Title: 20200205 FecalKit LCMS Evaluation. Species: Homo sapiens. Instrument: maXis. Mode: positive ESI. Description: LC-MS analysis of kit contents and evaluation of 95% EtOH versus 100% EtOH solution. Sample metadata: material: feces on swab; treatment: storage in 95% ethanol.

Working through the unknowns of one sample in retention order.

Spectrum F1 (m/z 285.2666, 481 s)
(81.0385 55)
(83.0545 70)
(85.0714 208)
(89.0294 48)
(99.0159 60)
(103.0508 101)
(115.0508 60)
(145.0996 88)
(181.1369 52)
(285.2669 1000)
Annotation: Not annotated.

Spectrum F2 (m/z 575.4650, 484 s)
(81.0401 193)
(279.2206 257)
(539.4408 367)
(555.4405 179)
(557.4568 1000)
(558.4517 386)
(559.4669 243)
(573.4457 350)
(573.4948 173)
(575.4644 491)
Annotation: Neutral losses: 2 H2O to 539.4408.

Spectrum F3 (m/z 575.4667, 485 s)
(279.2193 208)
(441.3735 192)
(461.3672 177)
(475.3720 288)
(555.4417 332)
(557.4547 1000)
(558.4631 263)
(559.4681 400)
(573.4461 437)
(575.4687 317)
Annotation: Tentative composition C36H63O5+. This scan alone may not settle the call.

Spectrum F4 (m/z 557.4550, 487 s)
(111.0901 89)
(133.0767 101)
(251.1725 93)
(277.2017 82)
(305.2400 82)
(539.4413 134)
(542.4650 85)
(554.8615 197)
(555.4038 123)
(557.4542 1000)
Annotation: Neutral losses: H2O to 539.4413.

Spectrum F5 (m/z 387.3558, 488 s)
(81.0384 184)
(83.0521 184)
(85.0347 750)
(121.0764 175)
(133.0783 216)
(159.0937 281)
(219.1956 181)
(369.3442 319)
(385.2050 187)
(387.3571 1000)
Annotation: Neutral losses: H2O to 369.3442. Small ions: 121.0764 C7H9N2+.

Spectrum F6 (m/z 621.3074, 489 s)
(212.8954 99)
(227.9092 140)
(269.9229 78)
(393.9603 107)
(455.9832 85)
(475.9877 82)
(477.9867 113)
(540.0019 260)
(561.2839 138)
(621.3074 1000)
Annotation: Tentative composition C34H46NaO9+.

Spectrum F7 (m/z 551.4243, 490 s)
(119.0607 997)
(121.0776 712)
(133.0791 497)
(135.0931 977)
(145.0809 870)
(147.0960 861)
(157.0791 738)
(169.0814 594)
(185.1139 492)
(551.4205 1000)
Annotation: Small ions: 119.0607 C7H7N2+.

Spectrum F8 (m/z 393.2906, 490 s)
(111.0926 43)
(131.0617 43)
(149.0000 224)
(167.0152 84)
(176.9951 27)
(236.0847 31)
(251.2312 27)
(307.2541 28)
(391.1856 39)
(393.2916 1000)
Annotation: Small ions: 111.0926 C6H11N2+.

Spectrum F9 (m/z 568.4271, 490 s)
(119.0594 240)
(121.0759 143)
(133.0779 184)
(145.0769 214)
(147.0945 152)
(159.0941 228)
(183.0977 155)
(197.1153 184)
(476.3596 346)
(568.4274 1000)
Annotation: Small ions: 121.0759 C7H9N2+.

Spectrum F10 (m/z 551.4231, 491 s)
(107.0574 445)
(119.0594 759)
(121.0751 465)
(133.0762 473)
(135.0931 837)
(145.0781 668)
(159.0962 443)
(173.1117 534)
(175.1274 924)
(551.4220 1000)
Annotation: Small ions: 133.0762 C8H9N2+.

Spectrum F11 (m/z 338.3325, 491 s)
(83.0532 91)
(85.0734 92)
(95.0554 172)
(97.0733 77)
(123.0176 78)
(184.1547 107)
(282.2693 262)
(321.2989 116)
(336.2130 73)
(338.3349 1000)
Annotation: Neutral losses: C4H8 to 282.2693.

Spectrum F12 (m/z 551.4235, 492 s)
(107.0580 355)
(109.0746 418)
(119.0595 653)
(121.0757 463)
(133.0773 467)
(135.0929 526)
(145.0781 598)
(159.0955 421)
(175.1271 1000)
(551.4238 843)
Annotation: Small ions: 121.0757 C7H9N2+.

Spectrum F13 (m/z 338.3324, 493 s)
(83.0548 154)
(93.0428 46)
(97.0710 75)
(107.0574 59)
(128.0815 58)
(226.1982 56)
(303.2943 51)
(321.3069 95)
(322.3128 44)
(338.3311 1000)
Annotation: Neutral losses: H2O + NH3 to 303.2943. Small ions: 128.0815 C5H10N3O+.

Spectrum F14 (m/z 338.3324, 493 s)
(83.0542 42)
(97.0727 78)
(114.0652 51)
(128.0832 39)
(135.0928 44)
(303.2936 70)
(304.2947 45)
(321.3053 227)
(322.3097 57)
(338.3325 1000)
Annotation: Neutral losses: NH3 to 321.3053, H2O + NH3 to 303.2936.

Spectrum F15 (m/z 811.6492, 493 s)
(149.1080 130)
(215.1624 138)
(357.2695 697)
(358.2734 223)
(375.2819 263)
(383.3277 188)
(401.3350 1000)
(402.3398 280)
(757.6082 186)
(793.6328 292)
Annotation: Neutral losses: H2O to 793.6328.
